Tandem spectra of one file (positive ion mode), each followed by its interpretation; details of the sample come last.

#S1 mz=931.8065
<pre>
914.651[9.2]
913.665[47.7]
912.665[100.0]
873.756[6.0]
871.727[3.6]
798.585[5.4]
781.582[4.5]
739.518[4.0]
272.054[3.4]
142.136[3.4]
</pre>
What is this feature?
Best ion formula, uncertain: C57H107N2O7+. Another ion of the same compound would help confirm this. Retention time: 25.8 min.

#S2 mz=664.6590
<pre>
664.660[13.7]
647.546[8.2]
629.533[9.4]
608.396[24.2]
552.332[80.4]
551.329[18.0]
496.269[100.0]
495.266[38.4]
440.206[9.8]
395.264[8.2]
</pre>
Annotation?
Best ion formula, uncertain: C43H86NO3+. Some main peaks are unassigned, so the spectrum may be mixed. Retention time: 25.5 min.

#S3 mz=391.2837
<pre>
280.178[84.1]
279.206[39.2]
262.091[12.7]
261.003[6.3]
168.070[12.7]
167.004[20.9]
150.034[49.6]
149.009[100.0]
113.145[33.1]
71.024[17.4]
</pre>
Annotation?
The ion is C24H39O4+. A better scan would help confirm this. Some main peaks are unassigned, so the spectrum may be mixed. Retention time: 25.6 min.

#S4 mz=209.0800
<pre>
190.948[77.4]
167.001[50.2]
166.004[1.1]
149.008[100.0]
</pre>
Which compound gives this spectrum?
Best ion formula, uncertain: C11H13O4+. A better scan would help confirm this. Some main peaks are unassigned, so the spectrum may be mixed. Retention time: 25.5 min.

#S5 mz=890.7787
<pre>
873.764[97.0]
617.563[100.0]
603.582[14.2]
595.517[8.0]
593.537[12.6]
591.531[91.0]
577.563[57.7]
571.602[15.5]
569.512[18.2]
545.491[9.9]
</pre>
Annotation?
Best ion formula, uncertain: C55H104NO7+. A better scan would help confirm this. Retention time: 25.8 min.

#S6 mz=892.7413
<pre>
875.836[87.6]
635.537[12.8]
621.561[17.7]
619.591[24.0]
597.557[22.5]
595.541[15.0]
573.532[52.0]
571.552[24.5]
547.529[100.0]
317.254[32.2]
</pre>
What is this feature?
Best ion formula, uncertain: C57H98NO6+. A better scan would help confirm this. Retention time: 26.3 min.

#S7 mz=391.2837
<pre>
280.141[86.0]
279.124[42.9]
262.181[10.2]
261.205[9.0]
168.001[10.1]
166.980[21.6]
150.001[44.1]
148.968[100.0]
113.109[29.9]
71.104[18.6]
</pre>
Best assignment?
The ion is C24H39O4+. A better scan would help confirm this. Some main peaks are unassigned, so the spectrum may be mixed. Retention time: 25.9 min.

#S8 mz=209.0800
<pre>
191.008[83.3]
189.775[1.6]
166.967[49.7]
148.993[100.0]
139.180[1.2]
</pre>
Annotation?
Best ion formula, uncertain: C11H13O4+. A better scan would help confirm this. Some main peaks are unassigned, so the spectrum may be mixed. Retention time: 25.4 min.

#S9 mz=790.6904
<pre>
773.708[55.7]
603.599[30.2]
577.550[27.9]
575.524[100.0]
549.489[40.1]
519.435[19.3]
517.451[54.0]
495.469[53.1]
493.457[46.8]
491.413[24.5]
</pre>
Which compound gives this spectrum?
Best ion formula, uncertain: C49H92NO6+. Retention time: 26.3 min.

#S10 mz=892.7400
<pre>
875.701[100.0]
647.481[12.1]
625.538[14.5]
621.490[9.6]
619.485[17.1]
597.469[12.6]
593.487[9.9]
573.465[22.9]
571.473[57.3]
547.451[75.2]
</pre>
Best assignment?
Best ion formula, uncertain: C57H98NO6+. A better scan would help confirm this. Retention time: 26.4 min.
Assigned peaks: 547.451: C38H59O2+; 571.473: C37H63O4+; 573.465: C40H61O2+; 625.538: C38H73O6+

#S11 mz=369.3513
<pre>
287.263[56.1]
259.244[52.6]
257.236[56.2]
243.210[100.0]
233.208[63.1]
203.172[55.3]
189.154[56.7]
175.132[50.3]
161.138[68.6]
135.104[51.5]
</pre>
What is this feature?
Best ion formula, uncertain: C27H45+. Some main peaks are unassigned, so the spectrum may be mixed. Retention time: 25.4 min.

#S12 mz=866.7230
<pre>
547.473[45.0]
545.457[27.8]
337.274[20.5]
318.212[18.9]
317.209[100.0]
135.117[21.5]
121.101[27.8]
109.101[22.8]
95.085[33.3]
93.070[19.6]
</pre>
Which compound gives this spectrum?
The ion is C55H96NO6+. Likely class: Glycerolipids. Retention time: 26.1 min.
Assigned peaks: 93.070: C7H9+; 95.085: C7H11+; 109.101: C8H13+; 121.101: C9H13+; 135.117: C10H15+; 337.274: C21H37O3+; 545.457: C35H61O4+; 547.473: C35H63O4+

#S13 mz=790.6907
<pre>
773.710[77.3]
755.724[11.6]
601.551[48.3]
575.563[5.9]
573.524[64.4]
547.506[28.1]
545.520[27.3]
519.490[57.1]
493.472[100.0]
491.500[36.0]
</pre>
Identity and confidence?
The ion is C49H92NO6+. A better scan would help confirm this. Retention time: 26.0 min.

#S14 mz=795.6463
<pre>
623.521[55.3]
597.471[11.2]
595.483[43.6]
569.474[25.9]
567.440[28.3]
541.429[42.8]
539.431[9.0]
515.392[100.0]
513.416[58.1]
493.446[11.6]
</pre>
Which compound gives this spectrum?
Best ion formula, uncertain: C49H88NaO6+. A better scan would help confirm this. Retention time: 26.1 min.

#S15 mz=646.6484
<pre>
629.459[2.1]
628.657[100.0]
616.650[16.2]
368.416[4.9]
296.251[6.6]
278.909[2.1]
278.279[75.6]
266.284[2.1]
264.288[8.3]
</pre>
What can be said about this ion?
Best ion formula, uncertain: C43H84NO2+. A better scan would help confirm this. Some main peaks are unassigned, so the spectrum may be mixed. Retention time: 25.4 min.

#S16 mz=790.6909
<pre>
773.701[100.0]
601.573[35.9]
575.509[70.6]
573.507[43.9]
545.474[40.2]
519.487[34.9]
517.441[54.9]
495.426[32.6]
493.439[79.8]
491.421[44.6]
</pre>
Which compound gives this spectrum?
Best ion formula, uncertain: C49H92NO6+. Retention time: 26.1 min.

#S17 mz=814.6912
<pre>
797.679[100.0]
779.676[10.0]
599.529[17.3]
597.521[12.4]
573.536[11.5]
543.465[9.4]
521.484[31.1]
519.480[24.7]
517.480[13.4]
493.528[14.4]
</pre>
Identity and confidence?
Best ion formula, uncertain: C51H92NO6+. Retention time: 25.8 min.

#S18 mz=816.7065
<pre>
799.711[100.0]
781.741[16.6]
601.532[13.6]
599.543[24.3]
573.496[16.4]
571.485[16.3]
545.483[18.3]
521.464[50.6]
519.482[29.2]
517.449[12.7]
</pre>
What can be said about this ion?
The ion is C51H94NO6+. Retention time: 26.2 min.

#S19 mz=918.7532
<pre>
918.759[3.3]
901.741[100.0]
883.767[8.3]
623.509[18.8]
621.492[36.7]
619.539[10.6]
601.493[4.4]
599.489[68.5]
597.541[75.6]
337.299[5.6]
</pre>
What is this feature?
The ion is C59H100NO6+. Retention time: 26.2 min.

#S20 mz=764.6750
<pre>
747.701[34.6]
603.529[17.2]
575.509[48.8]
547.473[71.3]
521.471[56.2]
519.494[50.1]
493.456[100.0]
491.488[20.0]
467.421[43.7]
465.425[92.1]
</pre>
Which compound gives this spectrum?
The ion is C47H90NO6+. Some main peaks are unassigned, so the spectrum may be mixed. Retention time: 25.9 min.

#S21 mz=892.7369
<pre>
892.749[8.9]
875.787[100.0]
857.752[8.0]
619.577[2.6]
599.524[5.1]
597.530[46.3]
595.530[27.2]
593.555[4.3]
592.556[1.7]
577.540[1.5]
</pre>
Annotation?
Best ion formula, uncertain: C57H98NO6+. Some main peaks are unassigned, so the spectrum may be mixed. Retention time: 25.9 min.

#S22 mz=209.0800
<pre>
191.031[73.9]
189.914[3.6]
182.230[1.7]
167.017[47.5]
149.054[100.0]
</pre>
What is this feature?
Best ion formula, uncertain: C11H13O4+. A better scan would help confirm this. Some main peaks are unassigned, so the spectrum may be mixed. Retention time: 26.2 min.

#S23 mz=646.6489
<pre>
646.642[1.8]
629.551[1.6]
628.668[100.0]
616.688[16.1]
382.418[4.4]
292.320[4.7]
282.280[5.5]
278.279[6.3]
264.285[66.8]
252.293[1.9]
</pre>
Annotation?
Best ion formula, uncertain: C43H84NO2+. A better scan would help confirm this. Some main peaks are unassigned, so the spectrum may be mixed. Retention time: 25.6 min.

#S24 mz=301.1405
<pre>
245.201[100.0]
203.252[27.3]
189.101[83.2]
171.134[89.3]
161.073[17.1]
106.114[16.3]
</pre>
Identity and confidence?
Best ion formula, uncertain: C16H22NaO4+. A better scan would help confirm this. Retention time: 26.4 min.

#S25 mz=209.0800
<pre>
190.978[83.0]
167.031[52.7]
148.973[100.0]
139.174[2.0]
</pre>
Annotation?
Best ion formula, uncertain: C11H13O4+. A better scan would help confirm this. Some main peaks are unassigned, so the spectrum may be mixed. Retention time: 25.7 min.

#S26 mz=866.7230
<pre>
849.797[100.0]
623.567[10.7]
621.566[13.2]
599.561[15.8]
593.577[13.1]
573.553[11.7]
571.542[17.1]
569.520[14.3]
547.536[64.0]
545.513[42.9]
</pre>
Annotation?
Best ion formula, uncertain: C55H96NO6+. Retention time: 26.1 min.

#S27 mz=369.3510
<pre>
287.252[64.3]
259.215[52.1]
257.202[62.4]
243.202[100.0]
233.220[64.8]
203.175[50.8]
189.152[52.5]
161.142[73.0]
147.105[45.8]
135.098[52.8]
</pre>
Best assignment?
The ion is C27H45+. A better scan would help confirm this. Some main peaks are unassigned, so the spectrum may be mixed. Retention time: 25.7 min.

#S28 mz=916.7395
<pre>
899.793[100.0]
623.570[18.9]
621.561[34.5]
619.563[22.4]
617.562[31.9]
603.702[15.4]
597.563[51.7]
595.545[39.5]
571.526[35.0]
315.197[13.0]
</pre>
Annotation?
Best ion formula, uncertain: C59H98NO6+. A better scan would help confirm this. Retention time: 25.9 min.

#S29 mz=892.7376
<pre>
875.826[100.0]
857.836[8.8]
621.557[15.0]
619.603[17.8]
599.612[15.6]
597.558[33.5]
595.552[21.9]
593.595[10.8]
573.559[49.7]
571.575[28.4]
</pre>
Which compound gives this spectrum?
The ion is C57H98NO6+. A better scan would help confirm this. Retention time: 26.1 min.

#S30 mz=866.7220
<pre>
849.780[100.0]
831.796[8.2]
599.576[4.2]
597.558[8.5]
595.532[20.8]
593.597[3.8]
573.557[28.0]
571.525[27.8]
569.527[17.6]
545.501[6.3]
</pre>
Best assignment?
Best ion formula, uncertain: C55H96NO6+. Some main peaks are unassigned, so the spectrum may be mixed. Retention time: 25.9 min.

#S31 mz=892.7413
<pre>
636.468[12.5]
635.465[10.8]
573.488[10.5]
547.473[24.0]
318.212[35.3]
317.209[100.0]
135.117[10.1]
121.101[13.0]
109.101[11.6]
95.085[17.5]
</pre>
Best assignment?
The ion is C57H98NO6+. Retention time: 26.3 min.

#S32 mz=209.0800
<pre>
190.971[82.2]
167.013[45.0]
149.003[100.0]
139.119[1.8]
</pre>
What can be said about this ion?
Best ion formula, uncertain: C11H13O4+. A better scan would help confirm this. Some main peaks are unassigned, so the spectrum may be mixed. Retention time: 25.2 min.

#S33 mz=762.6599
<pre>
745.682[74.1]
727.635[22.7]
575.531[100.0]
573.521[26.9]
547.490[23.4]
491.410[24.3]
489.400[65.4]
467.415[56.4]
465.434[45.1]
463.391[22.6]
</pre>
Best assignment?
Best ion formula, uncertain: C47H88NO6+. Retention time: 25.6 min.

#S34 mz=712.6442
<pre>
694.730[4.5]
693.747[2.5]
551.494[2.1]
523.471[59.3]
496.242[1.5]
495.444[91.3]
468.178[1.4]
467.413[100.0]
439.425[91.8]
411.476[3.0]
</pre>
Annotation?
Best ion formula, uncertain: C43H86NO6+. A better scan would help confirm this. Retention time: 25.9 min.

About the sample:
Instrument: LTQ Velos ETD
Sample metadata: method: LC-MS/MS lipidomics, positive mode; run type: pooled QC
Project: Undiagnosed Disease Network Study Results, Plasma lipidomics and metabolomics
